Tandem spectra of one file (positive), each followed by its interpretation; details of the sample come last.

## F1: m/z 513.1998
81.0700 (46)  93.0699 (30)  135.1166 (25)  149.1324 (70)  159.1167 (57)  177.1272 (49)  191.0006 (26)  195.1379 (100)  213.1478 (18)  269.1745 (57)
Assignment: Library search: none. Tentative formulas, best first: C21H37O12S+, score 0.19. Fragments with one fitting formula: 159.1167 C12H15+, 149.1324 C11H17+, 81.0700 C6H9+. Observed at 3.2 min.

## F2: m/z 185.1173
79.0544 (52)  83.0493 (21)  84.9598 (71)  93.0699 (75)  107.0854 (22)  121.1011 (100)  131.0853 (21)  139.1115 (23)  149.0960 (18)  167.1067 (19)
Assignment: Peaks explained: 139.1115 C9H15O+, 131.0853 C10H11+, 107.0854 C8H11+, 93.0699 C7H9+, 83.0493 C5H7O+, 79.0544 C6H7+. Likely formula C10H16O3 ([M+H]+, ion C10H17O3+). Observed at 3.3 min.

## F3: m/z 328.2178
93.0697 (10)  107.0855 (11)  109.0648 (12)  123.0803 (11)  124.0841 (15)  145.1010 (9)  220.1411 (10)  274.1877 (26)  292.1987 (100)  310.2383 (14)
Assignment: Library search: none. No confident formula. Fragments with one fitting formula: 123.0803 C8H11O+, 109.0648 C7H9O+, 107.0855 C8H11+. Observed at 3.3 min.

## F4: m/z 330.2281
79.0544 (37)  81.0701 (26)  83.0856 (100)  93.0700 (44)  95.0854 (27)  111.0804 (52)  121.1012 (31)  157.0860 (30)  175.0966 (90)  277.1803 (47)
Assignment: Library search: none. Tentative formulas, best first: C17H32NO5+, score 0.57. Assuming C17H32NO5+: peaks explained: 277.1803 C17H25O3+, 175.0966 C8H15O4+, 111.0804 C7H11O+, 83.0856 C6H11+. Observed at 3.4 min.

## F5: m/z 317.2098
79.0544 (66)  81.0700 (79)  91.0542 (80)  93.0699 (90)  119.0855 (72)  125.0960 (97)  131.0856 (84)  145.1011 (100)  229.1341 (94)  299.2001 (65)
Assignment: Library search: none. No confident formula. Precursor loses H2O to 299.2001. Fragments with one fitting formula: 145.1011 C11H13+, 125.0960 C8H13O+, 93.0699 C7H9+. Observed at 3.6 min.

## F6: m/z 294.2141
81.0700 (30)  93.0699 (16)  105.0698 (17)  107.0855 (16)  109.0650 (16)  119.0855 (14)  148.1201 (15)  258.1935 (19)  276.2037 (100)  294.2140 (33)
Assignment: The ion is C18H29O3+. The selected precursor is its M+1 isotope peak. Observed at 3.7 min.

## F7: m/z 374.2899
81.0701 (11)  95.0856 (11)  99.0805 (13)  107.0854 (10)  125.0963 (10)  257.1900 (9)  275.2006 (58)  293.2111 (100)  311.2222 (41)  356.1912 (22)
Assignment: Fragments: 293.2111 C18H29O3+, 275.2006 C18H27O2+. Tentative composition C20H40NO5+. Observed at 3.8 min.
Ranked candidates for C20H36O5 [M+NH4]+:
PGF1alpha (LMFA03010137), CCCCCC(O)C=CC1C(O)CC(O)C1CCCCCCC(=O)O, p=7%
10-decanoyloxy-10-oxodecanoic acid, CCCCCCCCCC(=O)OC(=O)CCCCCCCCC(=O)O, p=3%
none of these, p=90%

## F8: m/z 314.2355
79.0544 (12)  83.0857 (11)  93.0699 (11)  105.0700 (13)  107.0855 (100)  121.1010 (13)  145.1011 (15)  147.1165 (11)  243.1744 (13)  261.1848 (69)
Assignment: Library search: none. No confident formula. Fragments with one fitting formula: 107.0855 C8H11+, 105.0700 C8H9+, 79.0544 C6H7+. Observed at 3.9 min.

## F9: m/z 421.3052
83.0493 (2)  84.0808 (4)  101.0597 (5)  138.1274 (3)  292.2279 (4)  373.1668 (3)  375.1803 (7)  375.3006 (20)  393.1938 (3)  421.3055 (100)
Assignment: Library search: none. No confident formula. Precursor loses CH2O2 to 375.3006. Fragments with one fitting formula: 138.1274 C9H16N+, 101.0597 C5H9O2+, 84.0808 C5H10N+. Commonly read as 84.0808 (lysine or pipecolate immonium), though other structures fit. Observed at 4.0 min.

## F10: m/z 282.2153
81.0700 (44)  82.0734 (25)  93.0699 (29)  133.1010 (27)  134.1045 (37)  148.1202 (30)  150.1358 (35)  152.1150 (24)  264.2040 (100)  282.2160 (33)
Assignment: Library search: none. No confident formula. Precursor loses H2O to 264.2040. Fragments with one fitting formula: 81.0700 C6H9+. Observed at 4.1 min.

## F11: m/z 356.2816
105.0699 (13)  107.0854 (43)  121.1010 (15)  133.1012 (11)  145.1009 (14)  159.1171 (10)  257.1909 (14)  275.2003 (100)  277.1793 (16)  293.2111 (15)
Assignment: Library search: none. No confident formula. Fragments with one fitting formula: 145.1009 C11H13+, 107.0854 C8H11+, 105.0699 C8H9+. Observed at 4.1 min.

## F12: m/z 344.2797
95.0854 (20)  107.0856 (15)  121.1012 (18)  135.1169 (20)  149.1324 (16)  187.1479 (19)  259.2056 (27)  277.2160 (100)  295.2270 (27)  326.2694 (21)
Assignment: Tentative composition C19H38NO4+. This scan alone may not settle the call. Observed at 4.1 min.

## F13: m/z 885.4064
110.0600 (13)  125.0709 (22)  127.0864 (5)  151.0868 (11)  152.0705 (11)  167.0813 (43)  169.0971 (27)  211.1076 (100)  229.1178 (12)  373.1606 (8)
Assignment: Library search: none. No confident formula. Fragments with one fitting formula: 169.0971 C8H13N2O2+, 167.0813 C8H11N2O2+, 125.0709 C6H9N2O+. Observed at 4.1 min.

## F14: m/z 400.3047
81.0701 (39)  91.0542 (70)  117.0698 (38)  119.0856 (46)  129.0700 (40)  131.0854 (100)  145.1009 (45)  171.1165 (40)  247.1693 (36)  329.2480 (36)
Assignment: Peaks explained: 145.1009 C11H13+, 131.0854 C10H11+, 119.0856 C9H11+, 91.0542 C7H7+. Likely formula C22H38O5 ([M+NH4]+, ion C22H42NO5+). Observed at 4.1 min.

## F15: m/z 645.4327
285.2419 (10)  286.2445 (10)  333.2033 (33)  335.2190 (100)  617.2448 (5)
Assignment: Fragment formulas: 335.2190 C18H32NaO4+, 333.2033 C18H30NaO4+, 285.2419 C17H33O3+. Tentative composition C36H62NaO8+. Observed at 4.4 min.

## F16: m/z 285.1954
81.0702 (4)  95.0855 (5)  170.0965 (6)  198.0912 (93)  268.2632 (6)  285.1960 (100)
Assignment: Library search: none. Tentative formulas, best first: C18H25N2O+, score 0.35. Fragments with one fitting formula: 170.0965 C12H12N+, 95.0855 C7H11+. Observed at 4.4 min.

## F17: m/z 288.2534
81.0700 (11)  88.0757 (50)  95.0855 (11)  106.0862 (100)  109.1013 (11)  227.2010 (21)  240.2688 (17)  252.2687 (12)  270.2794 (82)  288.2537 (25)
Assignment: Assigned ions: 227.2010 C14H27O2+, 109.1013 C8H13+, 106.0862 C4H12NO2+, 95.0855 C7H11+, 88.0757 C4H10NO+, 81.0700 C6H9+. Likely Lauryl diethanolamide, CCCCCCCCCCCC(=O)N(CCO)CCO or a close isomer (C16H33NO3, [M+H]+). Class: Fatty Acyls. Observed at 4.5 min.
Ranked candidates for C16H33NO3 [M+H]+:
Lauryl diethanolamide, CCCCCCCCCCCC(=O)N(CCO)CCO, p=74%
none of these, p=26%

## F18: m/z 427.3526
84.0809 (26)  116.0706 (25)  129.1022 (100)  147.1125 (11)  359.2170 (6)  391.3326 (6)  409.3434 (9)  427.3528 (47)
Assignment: Fragment formulas: 129.1022 C6H13N2O+, 116.0706 C5H10NO2+, 84.0809 C5H10N+. Tentatively the lipid FA 18:1;O amide of lysine (C24H46N2O4, [M+H]+). Observed at 4.5 min.

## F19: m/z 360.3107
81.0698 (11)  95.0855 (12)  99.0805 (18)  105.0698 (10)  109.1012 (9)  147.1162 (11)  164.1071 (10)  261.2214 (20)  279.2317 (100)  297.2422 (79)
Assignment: Fragments: 297.2422 C18H33O3+, 279.2317 C18H31O2+, 261.2214 C18H29O+, 147.1162 C11H15+, 99.0805 C6H11O+, 95.0855 C7H11+. Likely formula C20H38O4 ([M+NH4]+, ion C20H42NO4+). Observed at 4.5 min.

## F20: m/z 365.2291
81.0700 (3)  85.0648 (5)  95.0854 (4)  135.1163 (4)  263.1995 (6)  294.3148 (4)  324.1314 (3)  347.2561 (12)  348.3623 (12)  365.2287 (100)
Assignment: Tentative composition C19H34NaO5+. This ion alone may not settle the call. Observed at 4.6 min.

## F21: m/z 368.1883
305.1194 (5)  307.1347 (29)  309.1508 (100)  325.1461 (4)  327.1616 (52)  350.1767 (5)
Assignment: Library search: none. No confident formula. Observed at 4.9 min.

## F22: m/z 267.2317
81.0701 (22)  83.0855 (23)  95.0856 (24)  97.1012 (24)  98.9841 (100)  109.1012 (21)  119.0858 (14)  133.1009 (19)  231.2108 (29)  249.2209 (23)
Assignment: Peaks explained: 249.2209 C17H29O+, 231.2108 C17H27+, 97.1012 C7H13+, 95.0856 C7H11+, 83.0855 C6H11+, 81.0701 C6H9+. Likely formula C17H30O2 ([M+H]+, ion C17H31O2+). Observed at 5.0 min.

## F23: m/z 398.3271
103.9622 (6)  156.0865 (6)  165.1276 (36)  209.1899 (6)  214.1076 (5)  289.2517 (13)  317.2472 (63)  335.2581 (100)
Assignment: Peaks explained: 335.2581 C21H35O3+, 317.2472 C21H33O2+, 289.2517 C20H33O+, 165.1276 C11H17O+. Likely formula C23H40O4 ([M+NH4]+, ion C23H44NO4+). Observed at 5.5 min.

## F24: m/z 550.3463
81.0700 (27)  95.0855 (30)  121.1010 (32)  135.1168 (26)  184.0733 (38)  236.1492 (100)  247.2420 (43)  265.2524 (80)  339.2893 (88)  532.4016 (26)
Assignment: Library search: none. No confident formula. Fragments with one fitting formula: 135.1168 C10H15+, 95.0855 C7H11+, 81.0700 C6H9+. Observed at 5.5 min.

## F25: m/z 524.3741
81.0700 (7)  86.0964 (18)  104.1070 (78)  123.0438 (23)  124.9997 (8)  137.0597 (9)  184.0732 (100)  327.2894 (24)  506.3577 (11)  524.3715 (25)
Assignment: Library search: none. Tentative formulas, best first: C33H50NO4+, score 0.57. Fragments with one fitting formula: 123.0438 C7H7O2+, 104.1070 C5H14NO+, 86.0964 C5H12N+. Commonly read as 104.1070 (choline), though other structures fit. Observed at 5.5 min.

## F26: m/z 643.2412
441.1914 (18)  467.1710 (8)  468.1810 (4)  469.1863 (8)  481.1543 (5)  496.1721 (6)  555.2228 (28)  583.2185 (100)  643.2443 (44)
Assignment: Main product ions: 583.2185 C32H31N4O7+, 555.2228 C31H31N4O6+, 496.1721 C25H26N3O8+. Likely formula C34H34N4O9 ([M+H]+, ion C34H35N4O9+). Observed at 5.6 min.

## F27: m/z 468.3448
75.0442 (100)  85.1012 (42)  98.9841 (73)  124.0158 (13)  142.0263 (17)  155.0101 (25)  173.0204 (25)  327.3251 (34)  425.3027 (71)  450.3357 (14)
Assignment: Assigned ions: 425.3027 C21H46O6P+, 98.9841 H4O4P+, 85.1012 C6H13+, 75.0442 C3H7O2+. Tentatively the lipid LPE O-18:0 (C23H50NO6P, [M+H]+). Observed at 5.6 min.

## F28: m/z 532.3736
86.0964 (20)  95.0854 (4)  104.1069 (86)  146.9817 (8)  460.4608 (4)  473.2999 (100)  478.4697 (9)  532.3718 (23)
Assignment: Main product ions: 473.2999 C23H47NaO6P+, 104.1069 C5H14NO+. Likely the lipid LPC O-18:0 (C26H56NO6P, [M+Na]+). Observed at 5.8 min.

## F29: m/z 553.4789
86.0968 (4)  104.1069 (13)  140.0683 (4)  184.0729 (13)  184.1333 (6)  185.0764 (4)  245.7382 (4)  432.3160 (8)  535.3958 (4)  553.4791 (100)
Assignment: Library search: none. No confident formula. Fragments with one fitting formula: 104.1069 C5H14NO+, 86.0968 C5H12N+. Commonly read as 104.1069 (choline), though other structures fit. Observed at 5.8 min.

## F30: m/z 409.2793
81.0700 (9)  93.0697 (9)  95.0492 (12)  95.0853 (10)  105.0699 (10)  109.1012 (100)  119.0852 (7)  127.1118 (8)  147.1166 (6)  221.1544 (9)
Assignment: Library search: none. Tentative formulas, best first: C20H41O8+, score 0.86. The first would be C20H40O8 as [M+H]+. Assuming C20H41O8+: main product ions: 109.1012 C8H13+, 105.0699 C8H9+, 95.0853 C7H11+, 95.0492 C6H7O+. Observed at 5.9 min.

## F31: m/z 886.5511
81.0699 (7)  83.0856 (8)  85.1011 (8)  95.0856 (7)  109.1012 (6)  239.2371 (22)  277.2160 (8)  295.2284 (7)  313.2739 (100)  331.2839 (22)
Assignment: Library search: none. No confident formula. Fragments with one fitting formula: 85.1011 C6H13+, 83.0856 C6H11+, 81.0699 C6H9+. Observed at 6.1 min.

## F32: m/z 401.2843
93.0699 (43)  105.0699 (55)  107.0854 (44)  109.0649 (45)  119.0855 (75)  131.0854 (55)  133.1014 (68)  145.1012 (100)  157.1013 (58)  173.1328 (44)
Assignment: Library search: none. Tentative formulas, best first: C29H37O+, score 0.87. Assuming C29H37O+: assigned ions: 145.1012 C11H13+, 133.1014 C10H13+, 119.0855 C9H11+. Observed at 6.5 min.

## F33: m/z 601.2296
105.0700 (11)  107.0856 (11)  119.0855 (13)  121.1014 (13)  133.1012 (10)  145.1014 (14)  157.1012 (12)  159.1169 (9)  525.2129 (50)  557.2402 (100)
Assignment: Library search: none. No confident formula. Precursor loses CO2 to 557.2402. Fragments with one fitting formula: 157.1012 C12H13+, 145.1014 C11H13+, 119.0855 C9H11+. Observed at 6.5 min.

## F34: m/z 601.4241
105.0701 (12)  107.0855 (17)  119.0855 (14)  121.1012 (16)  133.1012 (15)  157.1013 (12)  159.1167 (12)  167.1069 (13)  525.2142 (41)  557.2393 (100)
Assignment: Peaks explained: 133.1012 C10H13+, 119.0855 C9H11+, 107.0855 C8H11+. Tentative composition C40H57O4+. Some main peaks are unassigned, so the spectrum may be mixed. Observed at 6.5 min.

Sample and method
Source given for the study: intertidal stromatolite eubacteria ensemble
Acquired on: Q Exactive
Preparation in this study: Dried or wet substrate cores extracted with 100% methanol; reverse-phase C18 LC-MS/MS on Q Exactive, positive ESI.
This injection: method: C18 reverse phase, positive ESI, Q Exactive; core depth: middle; setting: Middle of pool; extract: methanol (100%); material: stromatolite substrate core; time: day 2
Data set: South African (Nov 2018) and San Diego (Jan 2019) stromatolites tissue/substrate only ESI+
